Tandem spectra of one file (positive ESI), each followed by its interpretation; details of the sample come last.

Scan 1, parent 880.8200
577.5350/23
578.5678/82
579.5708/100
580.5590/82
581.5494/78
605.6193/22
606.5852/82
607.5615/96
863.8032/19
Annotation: Tentative composition C55H108NO6+. The selected precursor is its M+2 isotope peak. Retention 1717 s.

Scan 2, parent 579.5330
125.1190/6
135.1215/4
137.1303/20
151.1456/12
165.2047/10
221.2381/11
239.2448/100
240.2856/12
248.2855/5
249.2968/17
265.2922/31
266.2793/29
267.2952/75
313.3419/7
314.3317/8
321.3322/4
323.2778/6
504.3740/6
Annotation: Ion formula C37H71O4+; adduct and structure open. This scan alone may not settle the call. Retention 1722 s.

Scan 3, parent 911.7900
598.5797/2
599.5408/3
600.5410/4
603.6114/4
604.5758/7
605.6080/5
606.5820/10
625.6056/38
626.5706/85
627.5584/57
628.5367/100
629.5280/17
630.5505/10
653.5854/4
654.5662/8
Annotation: Tentative composition C57H106NaO6+. The selected precursor is its M+2 isotope peak. Retention 1724 s.

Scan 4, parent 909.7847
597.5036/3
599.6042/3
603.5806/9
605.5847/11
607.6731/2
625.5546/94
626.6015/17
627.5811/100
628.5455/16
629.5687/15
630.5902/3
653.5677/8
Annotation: Ion formula C57H106NaO6+; adduct and structure open. This scan alone may not settle the call. Retention 1726 s.

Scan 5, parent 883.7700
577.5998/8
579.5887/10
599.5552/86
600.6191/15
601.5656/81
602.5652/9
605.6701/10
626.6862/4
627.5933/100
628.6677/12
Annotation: Ion formula C55H104NaO6+; adduct and structure open. This scan alone may not settle the call. Retention 1727 s.

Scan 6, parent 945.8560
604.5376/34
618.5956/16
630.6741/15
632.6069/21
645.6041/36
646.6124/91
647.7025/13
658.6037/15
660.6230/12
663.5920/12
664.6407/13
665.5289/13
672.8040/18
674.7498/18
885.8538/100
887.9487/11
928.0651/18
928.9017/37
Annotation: Tentative composition C59H113N2O6+. Another ion of the same compound would help confirm this. Retention 1727 s.

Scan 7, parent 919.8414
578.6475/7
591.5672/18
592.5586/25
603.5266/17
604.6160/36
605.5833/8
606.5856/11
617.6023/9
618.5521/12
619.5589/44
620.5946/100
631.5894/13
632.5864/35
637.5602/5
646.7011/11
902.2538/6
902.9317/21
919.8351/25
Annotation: Tentative composition C57H111N2O6+. Another ion of the same compound would help confirm this. Retention 1728 s.

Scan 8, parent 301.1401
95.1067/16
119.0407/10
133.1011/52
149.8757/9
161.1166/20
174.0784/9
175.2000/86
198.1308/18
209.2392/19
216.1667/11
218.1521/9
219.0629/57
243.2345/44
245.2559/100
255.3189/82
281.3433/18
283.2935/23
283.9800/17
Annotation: Tentative composition C16H22NaO4+. This scan alone may not settle the call. Some main peaks are unassigned, so the spectrum may be mixed. Retention 1730 s.

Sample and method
Organism: Homo sapiens
Acquired on: LTQ Velos ETD
Method: LC-MS/MS lipidomics positive mode
Material: blood plasma
Clinical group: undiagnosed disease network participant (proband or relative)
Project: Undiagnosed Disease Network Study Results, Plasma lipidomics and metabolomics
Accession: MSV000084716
